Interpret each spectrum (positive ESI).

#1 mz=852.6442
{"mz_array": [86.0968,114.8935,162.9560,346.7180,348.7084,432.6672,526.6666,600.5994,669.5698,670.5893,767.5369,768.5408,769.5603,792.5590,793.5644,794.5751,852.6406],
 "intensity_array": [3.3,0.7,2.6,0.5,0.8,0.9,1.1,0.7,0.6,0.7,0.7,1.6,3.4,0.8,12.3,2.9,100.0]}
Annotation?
Ion formula probably C47H92NNaO8P+. RT = 631 s

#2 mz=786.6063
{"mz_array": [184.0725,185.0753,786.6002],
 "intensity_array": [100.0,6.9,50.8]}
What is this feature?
Ion formula probably C44H85NO8P+. A better scan would help confirm this. RT = 453 s.
Peaks:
- m/z 786.6002 C44H85NO8P+ (precursor)
- m/z 184.0725 C5H15NO4P+

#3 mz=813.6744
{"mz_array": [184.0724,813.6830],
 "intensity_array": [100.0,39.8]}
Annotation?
A weak lead: SM 42:3;O2, C47H91N2O6P, [M+H]+. What was isolated is the M+2 isotope of that ion. RT = 422 s

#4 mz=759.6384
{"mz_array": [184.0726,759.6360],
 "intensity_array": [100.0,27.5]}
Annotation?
C43H88N2O6P+; most likely C43H87N2O6P as [M+H]+. No structure assigned. Class: Sphingolipids. RT = 639 s.
Peaks:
- m/z 759.6360 C43H88N2O6P+ (precursor)
- m/z 184.0726 C5H15NO4P+

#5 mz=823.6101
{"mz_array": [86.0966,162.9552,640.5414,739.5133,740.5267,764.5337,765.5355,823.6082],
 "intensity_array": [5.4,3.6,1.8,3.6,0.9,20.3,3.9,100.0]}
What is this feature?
Precursor loses C3H9N to 764.5337. Low-mass fragments fit 86.0966 C5H12N+. Commonly read as 86.0966 (leucine or isoleucine immonium), though other structures fit. RT = 634 s

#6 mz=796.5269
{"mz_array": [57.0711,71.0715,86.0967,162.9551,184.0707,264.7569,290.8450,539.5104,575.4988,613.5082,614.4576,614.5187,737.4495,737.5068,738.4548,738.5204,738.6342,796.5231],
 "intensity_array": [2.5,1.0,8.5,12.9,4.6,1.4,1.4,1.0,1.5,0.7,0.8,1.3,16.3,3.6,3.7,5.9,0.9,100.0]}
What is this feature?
Ion formula probably C42H80KNO8P+. RT = 596 s.
Peaks:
- m/z 796.5231 C42H80KNO8P+ (precursor)
- m/z 738.5204 C40H78KNO6P+ (C2H2O2 lost)
- m/z 737.4495 C39H71KO8P+ (C3H9N lost)
- m/z 162.9551 C2H5KO4P+
- m/z 86.0967 C5H12N+

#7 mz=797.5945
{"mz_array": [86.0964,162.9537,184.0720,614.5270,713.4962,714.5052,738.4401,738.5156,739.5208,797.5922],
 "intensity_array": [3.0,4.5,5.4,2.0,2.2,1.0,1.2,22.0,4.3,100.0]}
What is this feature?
Probably SM 38:1;O2, C43H87N2O6P, as [M+K]+. Another ion of the same compound would help confirm this. RT = 641 s.
Peaks:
- m/z 797.5922 C43H87KN2O6P+ (precursor)
- m/z 738.5156 C40H78KNO6P+ (C3H9N lost)
- m/z 713.4962 C37H75KN2O6P+ (C6H12 lost)
- m/z 86.0964 C5H12N+

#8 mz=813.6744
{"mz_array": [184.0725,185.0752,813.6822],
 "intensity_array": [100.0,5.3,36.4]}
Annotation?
Probably SM 42:3;O2, C47H91N2O6P, as [M+H]+. What was isolated is the M+2 isotope of that ion. RT = 503 s

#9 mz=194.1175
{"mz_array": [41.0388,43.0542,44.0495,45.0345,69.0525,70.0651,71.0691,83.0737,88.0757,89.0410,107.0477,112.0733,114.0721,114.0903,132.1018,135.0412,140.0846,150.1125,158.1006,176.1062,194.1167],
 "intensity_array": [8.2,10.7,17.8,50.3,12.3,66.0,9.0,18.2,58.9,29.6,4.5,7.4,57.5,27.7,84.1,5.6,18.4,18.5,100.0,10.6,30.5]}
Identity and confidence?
C11H16NO2+; most likely C11H15NO2 as [M+H]+. No structure assigned. RT = 697 s

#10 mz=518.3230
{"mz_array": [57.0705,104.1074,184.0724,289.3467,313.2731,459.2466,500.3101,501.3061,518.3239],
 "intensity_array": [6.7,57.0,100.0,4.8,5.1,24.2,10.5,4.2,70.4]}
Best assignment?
C26H49NO7P+; most likely C26H48NO7P as [M+H]+. No structure assigned. RT = 743 s.
Peaks:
- m/z 518.3239 C26H49NO7P+ (precursor)
- m/z 313.2731 C19H37O3+
- m/z 184.0724 C5H15NO4P+
- m/z 104.1074 C5H14NO+
- m/z 57.0705 C4H9+

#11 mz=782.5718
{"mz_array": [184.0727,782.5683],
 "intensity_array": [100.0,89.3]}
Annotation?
C44H81NO8P+; most likely C44H80NO8P as [M+H]+. No structure assigned. Class: Glycerophospholipids. RT = 548 s.
Peaks:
- m/z 184.0727 C5H15NO4P+

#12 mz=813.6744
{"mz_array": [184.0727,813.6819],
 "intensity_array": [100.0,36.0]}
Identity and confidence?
A weak lead: SM 42:3;O2, C47H91N2O6P, [M+H]+. What was isolated is the M+2 isotope of that ion. RT = 462 s

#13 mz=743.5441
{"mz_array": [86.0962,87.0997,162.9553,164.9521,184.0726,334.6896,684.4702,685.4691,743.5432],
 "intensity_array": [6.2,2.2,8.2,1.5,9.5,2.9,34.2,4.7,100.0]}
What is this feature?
Precursor loses C3H9N to 684.4702. Low-mass fragments fit 86.0962 C5H12N+. RT = 619 s

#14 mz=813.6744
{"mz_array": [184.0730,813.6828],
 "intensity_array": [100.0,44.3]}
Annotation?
Probably SM 42:3;O2, C47H91N2O6P, as [M+H]+. What was isolated is the M+2 isotope of that ion. RT = 609 s

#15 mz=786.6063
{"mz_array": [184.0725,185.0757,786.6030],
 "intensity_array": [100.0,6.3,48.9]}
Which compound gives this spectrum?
Ion formula probably C44H85NO8P+. Class: Glycerophospholipids. A better scan would help confirm this. RT = 553 s.
Peaks:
- m/z 786.6030 C44H85NO8P+ (precursor)
- m/z 184.0725 C5H15NO4P+

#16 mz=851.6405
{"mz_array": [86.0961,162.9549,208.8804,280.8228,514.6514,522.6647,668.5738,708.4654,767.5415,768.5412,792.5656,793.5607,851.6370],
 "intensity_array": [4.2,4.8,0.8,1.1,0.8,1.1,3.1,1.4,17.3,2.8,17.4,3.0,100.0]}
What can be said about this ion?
Precursor loses C3H9N to 792.5656. Low-mass fragments fit 86.0961 C5H12N+. Commonly read as 86.0961 (leucine or isoleucine immonium), though other structures fit. RT = 646 s

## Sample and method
Organism or sample type: Homo sapiens
Mass spectrometer: 6545 Q-TOF LC/MS
Study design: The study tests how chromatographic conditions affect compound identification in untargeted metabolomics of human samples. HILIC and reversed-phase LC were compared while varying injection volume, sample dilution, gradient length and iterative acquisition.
Run details: dose: 15 uL injection
Project: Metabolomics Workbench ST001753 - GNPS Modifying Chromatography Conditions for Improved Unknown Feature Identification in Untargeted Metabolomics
